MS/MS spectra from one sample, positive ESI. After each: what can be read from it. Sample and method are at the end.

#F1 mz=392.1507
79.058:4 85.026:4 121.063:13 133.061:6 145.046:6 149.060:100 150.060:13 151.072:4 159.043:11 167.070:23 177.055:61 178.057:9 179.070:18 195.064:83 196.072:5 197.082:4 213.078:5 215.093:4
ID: Likely Geniposidic acid, O=C(O)C1=COC(OC2OC(CO)C(O)C(O)C2O)C2C(CO)=CCC12 or a close isomer (C16H22O10, [M+NH4]+). Likely class: Prenol lipids. Confidence 0.70. Observed at 1.0 min.
Ranked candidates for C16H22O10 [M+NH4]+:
- Geniposidic acid, O=C(O)C1=COC(OC2OC(CO)C(O)C(O)C2O)C2C(CO)=CCC12, p=0.36
- something else, p=0.64
Fragment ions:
- 215.093 = C10H15O5+
- 197.082 = C10H13O4+
- 195.064 = C10H11O4+
- 179.070 = C10H11O3+
- 177.055 = C10H9O3+
- 167.070 = C9H11O3+
- 159.043 = C10H7O2+
- 149.060 = C9H9O2+
- 121.063 = C8H9O+

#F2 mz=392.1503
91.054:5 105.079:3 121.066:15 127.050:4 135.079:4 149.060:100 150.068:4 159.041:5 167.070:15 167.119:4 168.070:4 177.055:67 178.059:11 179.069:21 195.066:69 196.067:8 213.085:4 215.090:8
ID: Likely Geniposidic acid, O=C(O)C1=COC(OC2OC(CO)C(O)C(O)C2O)C2C(CO)=CCC12 or a close isomer (C16H22O10, [M+NH4]+). Likely class: Prenol lipids. Confidence 0.70. Observed at 1.0 min.
Ranked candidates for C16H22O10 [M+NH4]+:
- Geniposidic acid, O=C(O)C1=COC(OC2OC(CO)C(O)C(O)C2O)C2C(CO)=CCC12, p=0.36
- something else, p=0.64
Fragment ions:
- 215.090 = C10H15O5+
- 195.066 = C10H11O4+
- 179.069 = C10H11O3+
- 177.055 = C10H9O3+
- 167.070 = C9H11O3+
- 149.060 = C9H9O2+
- 135.079 = C9H11O+
- 121.066 = C8H9O+
- 91.054 = C7H7+

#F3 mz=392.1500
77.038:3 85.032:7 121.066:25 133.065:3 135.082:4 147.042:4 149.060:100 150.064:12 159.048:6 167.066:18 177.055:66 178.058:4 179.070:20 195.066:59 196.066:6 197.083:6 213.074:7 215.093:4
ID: Likely Geniposidic acid, O=C(O)C1=COC(OC2OC(CO)C(O)C(O)C2O)C2C(CO)=CCC12 or a close isomer (C16H22O10, [M+NH4]+). Likely class: Prenol lipids. Confidence 0.71. Observed at 1.1 min.
Ranked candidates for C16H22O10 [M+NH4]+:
- Geniposidic acid, O=C(O)C1=COC(OC2OC(CO)C(O)C(O)C2O)C2C(CO)=CCC12, p=0.36
- something else, p=0.64
Fragment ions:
- 213.074 = C10H13O5+
- 195.066 = C10H11O4+
- 179.070 = C10H11O3+
- 177.055 = C10H9O3+
- 149.060 = C9H9O2+
- 135.082 = C9H11O+
- 121.066 = C8H9O+

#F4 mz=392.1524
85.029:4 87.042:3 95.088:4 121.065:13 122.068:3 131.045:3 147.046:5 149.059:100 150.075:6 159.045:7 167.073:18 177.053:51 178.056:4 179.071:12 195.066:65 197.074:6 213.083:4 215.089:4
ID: Tentatively Geniposidic acid, O=C(O)C1=COC(OC2OC(CO)C(O)C(O)C2O)C2C(CO)=CCC12 or a related isomer (C16H22O10, [M+NH4]+). Likely class: Prenol lipids. Confidence 0.70. Observed at 1.1 min.
Ranked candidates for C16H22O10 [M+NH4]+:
- Geniposidic acid, O=C(O)C1=COC(OC2OC(CO)C(O)C(O)C2O)C2C(CO)=CCC12, p=0.36
- something else, p=0.64
Fragment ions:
- 195.066 = C10H11O4+
- 179.071 = C10H11O3+
- 177.053 = C10H9O3+
- 159.045 = C10H7O2+
- 150.075 = C5H12NO4+
- 149.059 = C9H9O2+
- 121.065 = C8H9O+

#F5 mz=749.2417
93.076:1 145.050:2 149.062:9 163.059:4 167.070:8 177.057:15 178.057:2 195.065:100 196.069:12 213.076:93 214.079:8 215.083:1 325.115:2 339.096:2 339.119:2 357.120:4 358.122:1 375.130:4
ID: Ion formula probably C32H45O20+. This scan alone may not settle the call. Confidence 0.57. Observed at 1.2 min.
Ranked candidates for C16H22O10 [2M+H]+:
- Swertiamarin, C=CC1C(OC2OC(CO)C(O)C(O)C2O)OC=C2C(=O)OCCC21O, p=0.20
- CC1CC(=O)C2(O)C(C=O)=COC(OC3OC(CO)C(O)C(O)C3O)C12 (in silico), p=0.04
- something else, p=0.76
Fragment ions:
- 375.130 = C16H23O10+
- 357.120 = C16H21O9+
- 213.076 = C10H13O5+
- 195.065 = C10H11O4+
- 167.070 = C9H11O3+
- 163.059 = C6H11O5+

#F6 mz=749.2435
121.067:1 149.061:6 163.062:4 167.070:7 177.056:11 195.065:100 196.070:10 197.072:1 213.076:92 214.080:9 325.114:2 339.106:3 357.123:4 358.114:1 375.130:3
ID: Ion formula probably C32H45O20+. This scan alone may not settle the call. Confidence 0.80. Observed at 1.2 min.
Ranked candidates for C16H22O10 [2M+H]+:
- Swertiamarin, C=CC1C(OC2OC(CO)C(O)C(O)C2O)OC=C2C(=O)OCCC21O, p=0.27
- CC1CC(=O)C2(O)C(C=O)=COC(OC3OC(CO)C(O)C(O)C3O)C12 (in silico), p=0.06
- something else, p=0.67
Fragment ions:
- 213.076 = C10H13O5+
- 195.065 = C10H11O4+
- 177.056 = C10H9O3+
- 167.070 = C9H11O3+
- 149.061 = C9H9O2+

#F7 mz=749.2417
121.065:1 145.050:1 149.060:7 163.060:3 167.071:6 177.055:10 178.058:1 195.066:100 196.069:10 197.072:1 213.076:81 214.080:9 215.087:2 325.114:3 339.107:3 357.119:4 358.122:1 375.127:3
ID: Ion formula probably C32H45O20+. This scan alone may not settle the call. Confidence 0.73. Observed at 1.2 min.
Ranked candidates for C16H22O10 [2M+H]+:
- Swertiamarin, C=CC1C(OC2OC(CO)C(O)C(O)C2O)OC=C2C(=O)OCCC21O, p=0.23
- CC1CC(=O)C2(O)C(C=O)=COC(OC3OC(CO)C(O)C(O)C3O)C12 (in silico), p=0.05
- something else, p=0.72
Fragment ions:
- 357.119 = C16H21O9+
- 213.076 = C10H13O5+
- 195.066 = C10H11O4+
- 177.055 = C10H9O3+
- 167.071 = C9H11O3+
- 149.060 = C9H9O2+

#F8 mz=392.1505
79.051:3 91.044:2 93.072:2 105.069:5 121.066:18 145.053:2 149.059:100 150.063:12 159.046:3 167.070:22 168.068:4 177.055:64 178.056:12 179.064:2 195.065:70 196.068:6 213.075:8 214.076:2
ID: Likely Geniposidic acid, O=C(O)C1=COC(OC2OC(CO)C(O)C(O)C2O)C2C(CO)=CCC12 or a close isomer (C16H22O10, [M+NH4]+). Confidence 0.71. Observed at 1.2 min.
Ranked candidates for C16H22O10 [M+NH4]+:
- Geniposidic acid, O=C(O)C1=COC(OC2OC(CO)C(O)C(O)C2O)C2C(CO)=CCC12, p=0.36
- something else, p=0.64
Fragment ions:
- 213.075 = C10H13O5+
- 195.065 = C10H11O4+
- 177.055 = C10H9O3+
- 167.070 = C9H11O3+
- 149.059 = C9H9O2+
- 121.066 = C8H9O+
- 105.069 = C8H9+

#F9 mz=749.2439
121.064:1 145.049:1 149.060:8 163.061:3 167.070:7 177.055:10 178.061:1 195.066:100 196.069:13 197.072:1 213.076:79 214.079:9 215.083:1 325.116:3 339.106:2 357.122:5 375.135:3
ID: Ion formula probably C32H45O20+. This scan alone may not settle the call. Confidence 0.75. Observed at 1.3 min.
Ranked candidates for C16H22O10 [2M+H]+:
- Swertiamarin, C=CC1C(OC2OC(CO)C(O)C(O)C2O)OC=C2C(=O)OCCC21O, p=0.27
- CC1CC(=O)C2(O)C(C=O)=COC(OC3OC(CO)C(O)C(O)C3O)C12 (in silico), p=0.06
- something else, p=0.67
Fragment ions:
- 357.122 = C16H21O9+
- 213.076 = C10H13O5+
- 195.066 = C10H11O4+
- 177.055 = C10H9O3+
- 167.070 = C9H11O3+
- 149.060 = C9H9O2+

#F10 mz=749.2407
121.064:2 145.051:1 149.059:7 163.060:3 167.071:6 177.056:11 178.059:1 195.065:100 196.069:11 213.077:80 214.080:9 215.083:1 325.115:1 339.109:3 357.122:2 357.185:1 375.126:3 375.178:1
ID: Ion formula probably C32H45O20+. This scan alone may not settle the call. Confidence 0.51. Observed at 1.3 min.
Ranked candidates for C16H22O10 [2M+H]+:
- Swertiamarin, C=CC1C(OC2OC(CO)C(O)C(O)C2O)OC=C2C(=O)OCCC21O, p=0.17
- CC1CC(=O)C2(O)C(C=O)=COC(OC3OC(CO)C(O)C(O)C3O)C12 (in silico), p=0.04
- something else, p=0.79
Fragment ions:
- 213.077 = C10H13O5+
- 195.065 = C10H11O4+
- 177.056 = C10H9O3+
- 167.071 = C9H11O3+
- 149.059 = C9H9O2+

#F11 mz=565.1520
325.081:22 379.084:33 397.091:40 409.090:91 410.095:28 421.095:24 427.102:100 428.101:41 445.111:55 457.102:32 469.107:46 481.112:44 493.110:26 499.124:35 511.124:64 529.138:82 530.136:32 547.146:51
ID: Likely formula C26H28O14 ([M+H]+, ion C26H29O14+). This scan alone may not settle the call. Confidence 0.90. Observed at 5.0 min.
Fragment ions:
- 547.146 = C26H27O13+ (H2O lost)
- 529.138 = C26H25O12+ (2 H2O lost)
- 511.124 = C26H23O11+ (3 H2O lost)
- 499.124 = C25H23O11+ (CH6O3 lost)
- 493.110 = C26H21O10+ (H8O4 lost)
- 481.112 = C25H21O10+ (CH8O4 lost)
- 469.107 = C24H21O10+ (C2H8O4 lost)
- 457.102 = C19H21O13+
- 445.111 = C22H21O10+
- 427.102 = C22H19O9+
- 397.091 = C21H17O8+
- 379.084 = C14H19O12+

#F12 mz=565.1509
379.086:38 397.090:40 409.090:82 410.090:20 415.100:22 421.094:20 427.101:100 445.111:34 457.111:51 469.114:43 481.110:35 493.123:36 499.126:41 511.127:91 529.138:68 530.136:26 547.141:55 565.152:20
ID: Likely formula C26H28O14 ([M+H]+, ion C26H29O14+). This scan alone may not settle the call. Confidence 0.87. Observed at 5.0 min.
Fragment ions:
- 565.152 = C26H29O14+ precursor
- 547.141 = C26H27O13+ (H2O lost)
- 529.138 = C26H25O12+ (2 H2O lost)
- 511.127 = C26H23O11+ (3 H2O lost)
- 499.126 = C25H23O11+ (CH6O3 lost)
- 481.110 = C25H21O10+ (CH8O4 lost)
- 469.114 = C24H21O10+ (C2H8O4 lost)
- 457.111 = C23H21O10+
- 445.111 = C22H21O10+
- 427.101 = C22H19O9+
- 415.100 = C21H19O9+
- 397.090 = C21H17O8+
- 379.086 = C14H19O12+

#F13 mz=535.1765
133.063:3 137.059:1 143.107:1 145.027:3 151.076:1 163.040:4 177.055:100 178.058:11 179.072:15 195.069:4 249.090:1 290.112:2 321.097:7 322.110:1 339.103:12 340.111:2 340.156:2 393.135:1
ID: Ion formula C26H31O12+; adduct and structure open. This scan alone may not settle the call. Confidence 0.97. Observed at 6.7 min.
Fragment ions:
- 339.103 = C23H15O3+
- 321.097 = C16H17O7+
- 177.055 = C10H9O3+
- 163.040 = C9H7O3+

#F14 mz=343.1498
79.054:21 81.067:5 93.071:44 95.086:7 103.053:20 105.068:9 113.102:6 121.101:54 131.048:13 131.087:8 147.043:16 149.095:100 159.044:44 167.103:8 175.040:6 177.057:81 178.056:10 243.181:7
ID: Ion formula probably C16H19N6O3+. This spectrum alone may not be enough to confirm it. Confidence 0.50. Observed at 7.3 min.
Fragment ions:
- 175.040 = C10H7O3+
- 167.103 = C6H11N6+
- 159.044 = C10H7O2+
- 149.095 = C10H13O+
- 147.043 = C9H7O2+
- 131.048 = C9H7O+
- 121.101 = C9H13+
- 105.068 = C3H9N2O2+
- 103.053 = C8H7+
- 95.086 = C7H11+
- 93.071 = C7H9+
- 79.054 = C6H7+

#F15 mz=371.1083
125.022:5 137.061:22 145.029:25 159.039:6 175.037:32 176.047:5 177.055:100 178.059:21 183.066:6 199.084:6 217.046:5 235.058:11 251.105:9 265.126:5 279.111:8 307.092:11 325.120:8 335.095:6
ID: Ion formula probably C20H19O7+. Another ion of the same compound would help confirm this. Confidence 0.62. Observed at 7.4 min.
Fragment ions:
- 335.095 = C20H15O5+ (2 H2O lost)
- 251.105 = C17H15O2+
- 235.058 = C12H11O5+
- 183.066 = C9H11O4+
- 177.055 = C10H9O3+
- 175.037 = C10H7O3+
- 145.029 = C9H5O2+
- 137.061 = C8H9O2+
- 125.022 = C6H5O3+

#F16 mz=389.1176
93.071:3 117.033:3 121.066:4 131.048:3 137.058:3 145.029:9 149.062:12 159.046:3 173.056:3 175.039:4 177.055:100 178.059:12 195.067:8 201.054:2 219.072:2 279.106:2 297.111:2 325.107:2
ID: Ion formula probably C20H21O8+. Confidence 0.74. Observed at 7.4 min.
Fragment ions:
- 195.067 = C10H11O4+
- 177.055 = C10H9O3+
- 175.039 = C10H7O3+
- 145.029 = C9H5O2+
- 121.066 = C8H9O+

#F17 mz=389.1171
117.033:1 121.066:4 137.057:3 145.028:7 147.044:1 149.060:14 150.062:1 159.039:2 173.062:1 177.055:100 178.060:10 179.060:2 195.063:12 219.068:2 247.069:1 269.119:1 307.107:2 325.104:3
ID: Ion formula probably C20H21O8+. Confidence 0.74. Observed at 7.4 min.
Fragment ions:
- 195.063 = C10H11O4+
- 177.055 = C10H9O3+
- 149.060 = C9H9O2+
- 145.028 = C9H5O2+

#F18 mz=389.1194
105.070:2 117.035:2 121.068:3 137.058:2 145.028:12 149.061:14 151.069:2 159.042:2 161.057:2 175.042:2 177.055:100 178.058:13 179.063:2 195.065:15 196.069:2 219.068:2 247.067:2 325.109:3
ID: Ion formula probably C20H21O8+. Confidence 0.74. Observed at 7.4 min.
Fragment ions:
- 195.065 = C10H11O4+
- 177.055 = C10H9O3+
- 149.061 = C9H9O2+
- 145.028 = C9H5O2+

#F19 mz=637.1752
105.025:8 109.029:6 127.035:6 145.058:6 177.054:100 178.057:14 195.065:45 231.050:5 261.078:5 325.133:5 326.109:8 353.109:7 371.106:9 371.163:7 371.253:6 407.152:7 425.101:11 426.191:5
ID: Ion formula probably C29H33O16+. Confidence 0.55. Observed at 7.8 min.
Fragment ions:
- 425.101 = C26H17O6+
- 371.163 = C25H23O3+
- 353.109 = C13H21O11+
- 261.078 = C14H13O5+
- 231.050 = C9H11O7+
- 195.065 = C10H11O4+
- 177.054 = C10H9O3+
- 109.029 = C6H5O2+

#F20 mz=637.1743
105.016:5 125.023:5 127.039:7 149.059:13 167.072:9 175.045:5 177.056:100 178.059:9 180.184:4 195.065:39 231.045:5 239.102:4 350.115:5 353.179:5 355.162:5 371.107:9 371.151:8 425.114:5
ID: Ion formula probably C29H33O16+. Confidence 0.55. Observed at 7.8 min.
Fragment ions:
- 195.065 = C10H11O4+
- 177.056 = C10H9O3+
- 149.059 = C9H9O2+
- 127.039 = C6H7O3+
- 125.023 = C6H5O3+

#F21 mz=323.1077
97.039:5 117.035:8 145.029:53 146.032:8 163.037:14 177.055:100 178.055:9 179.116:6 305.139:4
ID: Tentatively COc1cc(C=CC(=O)OC2C(C)OC(O)C(O)C2O)ccc1O or a related isomer (C16H20O8, [M+H-H2O]+). Likely class: Cinnamic acids and derivatives. Confidence 0.52. Observed at 8.2 min.
Ranked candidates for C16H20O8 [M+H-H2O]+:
- COc1cc(C=CC(=O)OC2C(C)OC(O)C(O)C2O)ccc1O, p=0.40
- COc1cc(C=CC(=O)OC2C(O)C(C)OC(O)C2O)ccc1O, p=0.06
- COc1cc(C=CC(=O)OC2C(O)OC(C)C(O)C2O)ccc1O, p=0.06
- something else, p=0.48
Fragment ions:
- 177.055 = C10H9O3+
- 163.037 = C9H7O3+
- 145.029 = C9H5O2+
- 117.035 = C8H5O+

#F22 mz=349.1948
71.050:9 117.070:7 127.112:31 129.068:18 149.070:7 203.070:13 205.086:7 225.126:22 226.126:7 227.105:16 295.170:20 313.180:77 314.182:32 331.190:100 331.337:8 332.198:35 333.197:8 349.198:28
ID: Ion formula probably C18H30NaO5+. This spectrum alone may not be enough to confirm it. Confidence 0.56. Observed at 8.3 min.
Fragment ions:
- 349.198 = C18H30NaO5+ precursor
- 331.190 = C18H28NaO4+ (H2O lost)
- 225.126 = C16H17O+
- 127.112 = C8H15O+
- 117.070 = C9H9+
- 71.050 = C4H7O+

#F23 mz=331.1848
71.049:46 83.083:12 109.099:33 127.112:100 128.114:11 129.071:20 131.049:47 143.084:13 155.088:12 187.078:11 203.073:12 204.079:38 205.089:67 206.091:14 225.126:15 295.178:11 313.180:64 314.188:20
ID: Ion formula probably C20H27O4+. Confidence 0.79. Observed at 8.3 min.
Fragment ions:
- 313.180 = C20H25O3+ (H2O lost)
- 225.126 = C16H17O+
- 143.084 = C11H11+
- 131.049 = C9H7O+
- 129.071 = C10H9+
- 127.112 = C8H15O+
- 71.049 = C4H7O+

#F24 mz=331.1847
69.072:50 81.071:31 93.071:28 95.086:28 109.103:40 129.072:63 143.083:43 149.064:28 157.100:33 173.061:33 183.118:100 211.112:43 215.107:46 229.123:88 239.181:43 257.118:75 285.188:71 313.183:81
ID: Probably not a sample metabolite as such: calcium adduct ion, CaC18H29NO2+. Confidence 0.50. Observed at 9.0 min.

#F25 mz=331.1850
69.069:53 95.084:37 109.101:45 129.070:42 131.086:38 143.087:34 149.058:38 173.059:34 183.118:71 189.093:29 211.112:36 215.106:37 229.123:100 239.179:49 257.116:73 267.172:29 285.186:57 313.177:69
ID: Probably not a sample metabolite as such: calcium adduct ion, CaC18H29NO2+. Confidence 0.50. Observed at 9.0 min.

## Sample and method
Sample origin: Eremophila platycalyx
Acquired on: micrOTOF-Q II
This injection: material: leaf extract; setting: eremean; phylogenetic clade: h11
Dataset: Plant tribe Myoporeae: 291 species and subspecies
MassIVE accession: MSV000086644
